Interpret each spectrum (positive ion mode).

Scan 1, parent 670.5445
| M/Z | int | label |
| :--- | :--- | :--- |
| 89.060 | 999 |  |
| 277.217 | 412 | C18H29O2+ |
| 81.071 | 406 | C6H9+ |
| 85.102 | 384 | C6H13+ |
| 133.086 | 366 |  |
| 95.086 | 327 | C7H11+ |
| 97.102 | 288 | C7H13+ |
| 109.102 | 252 | C8H13+ |
| 309.242 | 230 | C19H33O3+ |
| 173.118 | 207 | C9H17O3+ |
| 121.102 | 207 | C9H13+ |
| 83.086 | 204 | C6H11+ |
| 107.086 | 194 | C8H11+ |
| 93.070 | 184 | C7H9+ |
| 125.096 | 178 | C8H13O+ |
| 295.227 | 177 | C18H31O3+ |
| 117.091 | 167 | C6H13O2+ |
| 177.113 | 166 |  |
| 135.117 | 153 | C10H15+ |
| 149.133 | 150 | C11H17+ |
| 133.101 | 148 | C10H13+ |
| 99.081 | 140 | C6H11O+ |
| 123.117 | 129 | C9H15+ |
| 119.086 | 128 | C9H11+ |
| 161.133 | 124 | C12H17+ |
| 147.117 | 121 | C11H15+ |
| 187.133 | 121 | C10H19O3+ |
| 291.232 | 120 | C19H31O2+ |
-> Best ion formula, uncertain: C35H76NO10+. This scan alone may not settle the call. tR 646 s.
Candidates for C35H72O10 [M+NH4]+, with the chance of each: CCCCCCCCCCCCCCCCOCCOCCOCCOCCOCCOCCOCCOCCOCCOC: 10%; CCCCCCCCCCCCCCOCC(C)OCC(C)OCC(C)OCCOCCOCCOCCOCCOCCO: 5%; CCCCCCCCCCCCCCCCCOCCOCCOCCOCCOCCOCCOCCOCCOCCO: 3%; something else: 82%

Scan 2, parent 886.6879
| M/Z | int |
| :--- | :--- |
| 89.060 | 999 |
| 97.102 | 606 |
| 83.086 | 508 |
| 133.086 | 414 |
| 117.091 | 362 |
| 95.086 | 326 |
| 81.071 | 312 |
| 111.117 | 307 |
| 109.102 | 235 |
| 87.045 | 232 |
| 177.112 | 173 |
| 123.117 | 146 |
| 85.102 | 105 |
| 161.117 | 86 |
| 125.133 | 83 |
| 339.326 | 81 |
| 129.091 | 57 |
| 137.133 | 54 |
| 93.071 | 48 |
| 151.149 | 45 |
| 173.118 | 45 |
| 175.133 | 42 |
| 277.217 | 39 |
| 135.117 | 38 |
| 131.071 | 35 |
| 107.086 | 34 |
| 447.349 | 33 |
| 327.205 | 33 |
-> By mass alone: 137.133 C10H17+, 133.086 C6H13O3+, 129.091 C7H13O2+, 125.133 C9H17+, 123.117 C9H15+, 117.091 C6H13O2+, 111.117 C8H15+, 109.102 C8H13+, 97.102 C7H13+, 95.086 C7H11+, 89.060 C4H9O2+, 87.045 C4H7O2+, 85.102 C6H13+, 83.086 C6H11+, 81.071 C6H9+. tR 650 s.

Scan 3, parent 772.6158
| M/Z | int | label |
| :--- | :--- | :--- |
| 89.060 | 999 | C4H9O2+ |
| 85.102 | 412 | C6H13+ |
| 133.086 | 315 | C6H13O3+ |
| 117.091 | 290 | C6H13O2+ |
| 97.102 | 179 | C7H13+ |
| 87.045 | 167 | C4H7O2+ |
| 177.112 | 139 | C8H17O4+ |
| 83.086 | 119 | C6H11+ |
| 111.117 | 105 | C8H15+ |
| 313.310 | 95 | C20H41O2+ |
| 161.117 | 77 | C8H17O3+ |
| 357.336 | 54 | C22H45O3+ |
| 99.117 | 52 | C7H15+ |
| 131.107 | 39 |  |
| 125.133 | 39 |  |
| 129.091 | 38 |  |
| 221.138 | 35 |  |
| 269.284 | 34 |  |
| 131.070 | 32 |  |
| 113.133 | 26 |  |
| 87.081 | 22 |  |
| 85.065 | 22 |  |
| 103.076 | 21 |  |
| 135.102 | 20 |  |
| 225.258 | 20 |  |
| 173.118 | 19 |  |
| 175.097 | 19 |  |
| 113.060 | 18 |  |
-> [M+NH4]+ of C40H82O12; a weak lead is CCCCCCCCCCCCCCCCCCOCCOCCOCCOCCOCCOCCOCCOCCOCCOCCOCCO or something close to it. Likely class: Organooxygen compounds. tR 649 s.

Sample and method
Organism: Mus musculus
Instrument: Q Exactive
Preparation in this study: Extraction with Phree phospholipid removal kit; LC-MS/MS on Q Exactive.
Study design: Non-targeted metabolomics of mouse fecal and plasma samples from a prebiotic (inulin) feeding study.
Treatment: inulin prebiotic
Material: feces
Extract: Phree phospholipid removal kit
Dataset: Plasma and Fecal Samples
MassIVE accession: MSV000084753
